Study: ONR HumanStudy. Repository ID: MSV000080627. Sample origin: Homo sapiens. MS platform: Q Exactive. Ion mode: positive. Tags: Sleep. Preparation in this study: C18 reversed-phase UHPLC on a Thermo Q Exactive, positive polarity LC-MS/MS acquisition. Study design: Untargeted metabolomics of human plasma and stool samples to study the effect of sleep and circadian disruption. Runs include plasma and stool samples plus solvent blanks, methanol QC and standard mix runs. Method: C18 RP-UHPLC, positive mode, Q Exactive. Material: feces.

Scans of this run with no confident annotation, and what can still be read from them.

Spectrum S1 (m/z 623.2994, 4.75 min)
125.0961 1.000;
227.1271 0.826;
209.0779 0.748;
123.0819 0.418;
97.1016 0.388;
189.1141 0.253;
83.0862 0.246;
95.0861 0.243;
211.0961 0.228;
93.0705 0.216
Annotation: Ion formula probably C30H48NaO12+. This ion alone may not settle the call. Confidence 0.76.

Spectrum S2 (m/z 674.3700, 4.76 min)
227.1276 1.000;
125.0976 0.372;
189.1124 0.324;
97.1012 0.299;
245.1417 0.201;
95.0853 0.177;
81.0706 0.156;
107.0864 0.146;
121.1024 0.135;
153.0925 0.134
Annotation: Small ions: 97.1012 C7H13+, 95.0853 C7H11+, 81.0706 C6H9+.

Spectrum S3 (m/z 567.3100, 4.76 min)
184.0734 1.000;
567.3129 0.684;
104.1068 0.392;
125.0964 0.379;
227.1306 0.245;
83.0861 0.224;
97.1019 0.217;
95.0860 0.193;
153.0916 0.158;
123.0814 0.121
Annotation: Small ions: 104.1068 C5H14NO+, 97.1019 C7H13+, 83.0861 C6H11+. Commonly read as 104.1068 (choline), though other structures fit.

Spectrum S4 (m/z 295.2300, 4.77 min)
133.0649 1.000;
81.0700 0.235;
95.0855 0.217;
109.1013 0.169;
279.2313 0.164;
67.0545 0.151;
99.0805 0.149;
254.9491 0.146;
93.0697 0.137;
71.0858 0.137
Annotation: Peaks explained: 133.0649 C9H9O+, 81.0700 C6H9+. C18H31O3+; most likely C18H30O3 as [M+H]+. No structure assigned. Confidence 0.79.

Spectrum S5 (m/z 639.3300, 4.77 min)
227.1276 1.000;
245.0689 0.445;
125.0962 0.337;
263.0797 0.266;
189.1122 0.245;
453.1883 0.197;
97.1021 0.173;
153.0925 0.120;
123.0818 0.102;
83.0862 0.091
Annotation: Ion formula probably C31H52NaO12+.

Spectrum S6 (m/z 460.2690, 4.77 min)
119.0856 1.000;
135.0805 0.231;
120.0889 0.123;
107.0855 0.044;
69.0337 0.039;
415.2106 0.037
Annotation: Small ions: 119.0856 C9H11+. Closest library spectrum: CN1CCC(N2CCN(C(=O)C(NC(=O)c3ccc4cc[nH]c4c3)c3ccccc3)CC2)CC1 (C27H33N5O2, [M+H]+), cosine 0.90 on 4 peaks; too weak to name it.

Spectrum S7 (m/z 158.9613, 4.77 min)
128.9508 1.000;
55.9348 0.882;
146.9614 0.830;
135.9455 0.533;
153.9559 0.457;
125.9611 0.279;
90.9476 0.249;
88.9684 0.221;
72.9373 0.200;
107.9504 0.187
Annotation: Reads as inorganic or metal-containing ion. Confidence 0.80.

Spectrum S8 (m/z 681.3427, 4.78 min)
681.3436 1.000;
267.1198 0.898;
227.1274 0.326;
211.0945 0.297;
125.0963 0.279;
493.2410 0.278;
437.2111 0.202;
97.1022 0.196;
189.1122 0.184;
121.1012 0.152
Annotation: Small ions: 121.1012 C9H13+, 97.1022 C7H13+.

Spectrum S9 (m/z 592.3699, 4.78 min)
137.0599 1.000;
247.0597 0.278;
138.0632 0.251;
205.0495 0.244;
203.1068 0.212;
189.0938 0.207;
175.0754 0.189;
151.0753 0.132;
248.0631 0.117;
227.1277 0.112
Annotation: C29H54NO11+; most likely C29H50O11 as [M+NH4]+. No structure assigned. A better scan would help confirm this. Confidence 0.72.

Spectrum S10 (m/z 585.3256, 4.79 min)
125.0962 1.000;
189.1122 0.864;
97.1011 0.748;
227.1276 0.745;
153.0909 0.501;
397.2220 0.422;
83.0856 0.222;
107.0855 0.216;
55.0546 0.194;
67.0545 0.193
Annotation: Peaks explained: 227.1276 C12H19O4+, 189.1122 C9H17O4+, 125.0962 C8H13O+, 97.1011 C7H13+. Ion formula probably C30H49O11+.

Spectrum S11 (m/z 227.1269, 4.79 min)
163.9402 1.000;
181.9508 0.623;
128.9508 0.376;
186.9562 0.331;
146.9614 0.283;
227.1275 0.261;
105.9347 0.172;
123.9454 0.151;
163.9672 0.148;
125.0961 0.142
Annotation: Reads as inorganic or metal-containing ion. Confidence 0.80.

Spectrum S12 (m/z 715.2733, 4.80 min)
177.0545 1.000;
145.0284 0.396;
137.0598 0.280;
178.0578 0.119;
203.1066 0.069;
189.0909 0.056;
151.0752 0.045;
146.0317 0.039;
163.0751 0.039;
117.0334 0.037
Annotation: Main product ions: 177.0545 C10H9O3+, 145.0284 C9H5O2+, 137.0598 C8H9O2+. Ion formula probably C40H43O12+. Confidence 0.88.

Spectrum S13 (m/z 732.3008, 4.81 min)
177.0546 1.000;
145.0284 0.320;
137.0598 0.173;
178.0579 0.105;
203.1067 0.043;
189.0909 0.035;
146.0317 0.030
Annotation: Fragment formulas: 177.0546 C10H9O3+, 145.0284 C9H5O2+. Tentatively COc1cc(C=CC(=O)OCC(Cc2ccc(O)c(OC)c2)C(COC(=O)C=Cc2ccc(O)c(OC)c2)Cc2ccc(O)c(OC)c2)ccc1O (C40H42O12, [M+NH4]+). Class: Dibenzylbutane lignans. Confidence 0.65.
Candidates for C40H42O12 [M+NH4]+, with the chance of each: COc1cc(C=CC(=O)OCC(Cc2ccc(O)c(OC)c2)C(COC(=O)C=Cc2ccc(O)c(OC)c2)Cc2ccc(O)c(OC)c2)ccc1O: 65%; COc1ccc(C=CC(=O)OCC(Cc2ccc(O)c(OC)c2)C(COC(=O)C=Cc2ccc(O)c(OC)c2)Cc2ccc(O)c(OC)c2)cc1O: 7%; something else: 28%

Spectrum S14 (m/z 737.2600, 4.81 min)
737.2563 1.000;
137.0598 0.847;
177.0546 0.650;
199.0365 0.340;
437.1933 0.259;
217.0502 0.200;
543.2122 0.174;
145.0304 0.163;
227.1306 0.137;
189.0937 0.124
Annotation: [M+Na]+ of C40H42O12; a weak lead is COc1cc(C=CC(=O)OCC(Cc2ccc(O)c(OC)c2)C(COC(=O)C=Cc2ccc(O)c(OC)c2)Cc2ccc(O)c(OC)c2)ccc1O or something close to it. Confidence 0.51.
Candidates for C40H42O12 [M+Na]+, with the chance of each: COc1cc(C=CC(=O)OCC(Cc2ccc(O)c(OC)c2)C(COC(=O)C=Cc2ccc(O)c(OC)c2)Cc2ccc(O)c(OC)c2)ccc1O: 32%; something else: 68%

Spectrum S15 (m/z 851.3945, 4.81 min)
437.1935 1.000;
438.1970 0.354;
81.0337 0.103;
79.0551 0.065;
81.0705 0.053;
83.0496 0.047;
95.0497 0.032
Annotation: Ion formula probably C48H60NaO12+. A better scan would help confirm this. Confidence 0.71.
